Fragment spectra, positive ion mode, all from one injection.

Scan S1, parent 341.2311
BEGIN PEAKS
m/z: 81.071 Int.: 1 <C6H9+>,
m/z: 89.061 Int.: 2,
m/z: 95.087 Int.: 1 <C7H11+>,
m/z: 103.077 Int.: 3 <C5H11O2+>,
m/z: 105.035 Int.: 1 <C7H5O+>,
m/z: 238.803 Int.: 1,
m/z: 301.145 Int.: 5,
m/z: 328.013 Int.: 1,
m/z: 341.235 Int.: 100 <precursor>
END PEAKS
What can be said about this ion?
C17H34NaO5+; most likely C17H34O5 as [M+Na]+. No structure assigned. Another ion of the same compound would help confirm this. Confidence 0.92. Retention 418 s.

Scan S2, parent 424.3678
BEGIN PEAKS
m/z: 85.102 Int.: 19 <C6H13+>,
m/z: 89.060 Int.: 100,
m/z: 90.064 Int.: 7,
m/z: 90.978 Int.: 5,
m/z: 97.102 Int.: 2,
m/z: 107.071 Int.: 4 <C4H11O3+>,
m/z: 133.086 Int.: 55,
m/z: 134.090 Int.: 3,
m/z: 151.098 Int.: 3,
m/z: 177.112 Int.: 11,
m/z: 195.124 Int.: 4 <C8H19O5+>,
m/z: 239.149 Int.: 22 <C10H23O6+>,
m/z: 240.155 Int.: 3,
m/z: 257.250 Int.: 5,
m/z: 355.220 Int.: 2,
m/z: 379.311 Int.: 7,
m/z: 407.336 Int.: 18 <C22H47O6+>,
m/z: 408.345 Int.: 5
END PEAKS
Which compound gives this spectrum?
[M+NH4]+ of C22H46O6; probably Laureth-5, CCCCCCCCCCCCOCCOCCOCCOCCOCCO or a near isomer. Likely class: Organooxygen compounds. Confidence 0.80. Retention 418 s.
Ranked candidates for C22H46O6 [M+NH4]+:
0.80 Laureth-5, CCCCCCCCCCCCOCCOCCOCCOCCOCCO
0.20 not listed

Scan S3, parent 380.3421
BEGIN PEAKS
m/z: 85.102 Int.: 18 <C6H13+>,
m/z: 87.045 Int.: 2,
m/z: 89.060 Int.: 100,
m/z: 90.064 Int.: 5,
m/z: 107.071 Int.: 6 <C4H11O3+>,
m/z: 133.086 Int.: 48,
m/z: 134.090 Int.: 4,
m/z: 151.098 Int.: 6 <C6H15O4+>,
m/z: 177.112 Int.: 14,
m/z: 195.123 Int.: 38 <C8H19O5+>,
m/z: 196.128 Int.: 4,
m/z: 321.213 Int.: 2,
m/z: 335.277 Int.: 9,
m/z: 339.221 Int.: 16,
m/z: 340.227 Int.: 2,
m/z: 357.237 Int.: 7,
m/z: 363.309 Int.: 26 <C20H43O5+>,
m/z: 364.320 Int.: 8
END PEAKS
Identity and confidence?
[M+NH4]+ of C20H42O5; probably 3,6,9,12-Tetraoxatetracosan-1-ol, CCCCCCCCCCCCOCCOCCOCCOCCO or a near isomer. Likely class: Organooxygen compounds. Confidence 0.81. Retention 420 s.
Ranked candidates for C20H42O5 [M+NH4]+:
0.81 3,6,9,12-Tetraoxatetracosan-1-ol, CCCCCCCCCCCCOCCOCCOCCOCCO
0.06 2-[2-[2-[2-(3-methylundecoxy)ethoxy]ethoxy]ethoxy]ethanol, CCCCCCCCC(C)CCOCCOCCOCCOCCO
0.13 not listed

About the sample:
Source: Homo sapiens
Instrument: Q Exactive
Preparation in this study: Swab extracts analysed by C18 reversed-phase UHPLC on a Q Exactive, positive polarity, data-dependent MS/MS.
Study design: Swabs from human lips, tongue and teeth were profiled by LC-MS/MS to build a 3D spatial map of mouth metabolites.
Method: C18 RP-UHPLC, Q Exactive, positive mode
Material: mouth swab
Study: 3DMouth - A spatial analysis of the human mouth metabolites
